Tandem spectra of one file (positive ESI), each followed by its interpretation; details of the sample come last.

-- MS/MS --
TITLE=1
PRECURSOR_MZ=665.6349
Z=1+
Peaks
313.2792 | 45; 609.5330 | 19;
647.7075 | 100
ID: Reads as inorganic or metal-containing ion. Confidence 0.80. RT 68.0 min.

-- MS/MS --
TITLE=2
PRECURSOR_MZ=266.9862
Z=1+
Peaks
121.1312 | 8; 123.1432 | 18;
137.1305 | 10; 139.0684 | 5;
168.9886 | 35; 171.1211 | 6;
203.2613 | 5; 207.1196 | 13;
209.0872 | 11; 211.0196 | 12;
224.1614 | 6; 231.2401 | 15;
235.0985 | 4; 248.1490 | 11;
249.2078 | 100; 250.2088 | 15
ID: Reads as inorganic or metal-containing ion. A better scan would help confirm this. Confidence 0.78. RT 69.0 min.

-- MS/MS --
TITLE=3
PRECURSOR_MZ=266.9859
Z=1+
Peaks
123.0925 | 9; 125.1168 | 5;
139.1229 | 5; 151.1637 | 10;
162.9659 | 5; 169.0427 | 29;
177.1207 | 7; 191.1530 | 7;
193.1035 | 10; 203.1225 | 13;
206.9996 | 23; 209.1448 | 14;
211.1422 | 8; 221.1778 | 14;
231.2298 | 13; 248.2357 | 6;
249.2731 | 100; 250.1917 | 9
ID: Reads as inorganic or metal-containing ion. A better scan would help confirm this. Confidence 0.78. RT 66.9 min.

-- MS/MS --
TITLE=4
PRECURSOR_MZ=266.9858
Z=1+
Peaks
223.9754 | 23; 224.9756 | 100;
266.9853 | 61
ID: Reads as inorganic or metal-containing ion. Confidence 0.80. RT 68.0 min.

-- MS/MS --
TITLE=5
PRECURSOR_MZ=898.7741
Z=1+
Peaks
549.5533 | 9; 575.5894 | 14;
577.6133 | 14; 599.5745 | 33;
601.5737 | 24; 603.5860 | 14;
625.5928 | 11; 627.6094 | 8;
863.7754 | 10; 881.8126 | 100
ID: Ion formula probably C57H102NO6+. The selected precursor is its M+2 isotope peak. RT 70.1 min.

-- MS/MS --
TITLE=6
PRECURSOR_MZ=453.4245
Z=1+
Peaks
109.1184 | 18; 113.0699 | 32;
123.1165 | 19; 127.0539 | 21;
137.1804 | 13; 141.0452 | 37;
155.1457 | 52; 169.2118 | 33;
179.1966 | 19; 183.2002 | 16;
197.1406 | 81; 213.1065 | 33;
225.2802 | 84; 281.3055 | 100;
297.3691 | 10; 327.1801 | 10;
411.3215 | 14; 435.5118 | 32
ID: Low-mass fragments fit 127.0539 C10H7+, 123.1165 C9H15+. RT 70.1 min.

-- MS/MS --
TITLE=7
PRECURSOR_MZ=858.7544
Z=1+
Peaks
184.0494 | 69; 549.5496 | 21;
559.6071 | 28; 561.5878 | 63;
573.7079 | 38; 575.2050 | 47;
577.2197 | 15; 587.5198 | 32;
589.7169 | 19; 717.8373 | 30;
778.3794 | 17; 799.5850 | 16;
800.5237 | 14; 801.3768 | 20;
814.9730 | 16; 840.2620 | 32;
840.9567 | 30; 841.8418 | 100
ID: Ion formula probably C54H100NO6+. RT 69.4 min.

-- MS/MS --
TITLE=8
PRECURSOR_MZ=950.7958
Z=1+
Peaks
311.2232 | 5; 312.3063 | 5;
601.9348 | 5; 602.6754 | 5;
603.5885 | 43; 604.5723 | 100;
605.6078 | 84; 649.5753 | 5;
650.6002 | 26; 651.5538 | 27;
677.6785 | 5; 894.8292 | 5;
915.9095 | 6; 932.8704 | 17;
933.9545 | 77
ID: Ion formula probably C57H109NO7P+. A better scan would help confirm this. Confidence 0.72. RT 70.1 min.
Assigned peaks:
- 311.2232: C18H31O4+
- 677.6785: C45H89O3+

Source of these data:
Organism or sample type: Homo sapiens
Instrument: LTQ Orbitrap Velos
Study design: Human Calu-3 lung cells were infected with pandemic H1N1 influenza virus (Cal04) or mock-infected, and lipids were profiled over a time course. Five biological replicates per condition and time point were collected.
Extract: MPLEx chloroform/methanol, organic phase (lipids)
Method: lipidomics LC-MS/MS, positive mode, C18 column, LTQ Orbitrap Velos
Treatment: pandemic H1N1 influenza virus (Cal04)
Time: 48 h
Strain: Calu-3
Material: cultured lung cells, lipid extract
Title: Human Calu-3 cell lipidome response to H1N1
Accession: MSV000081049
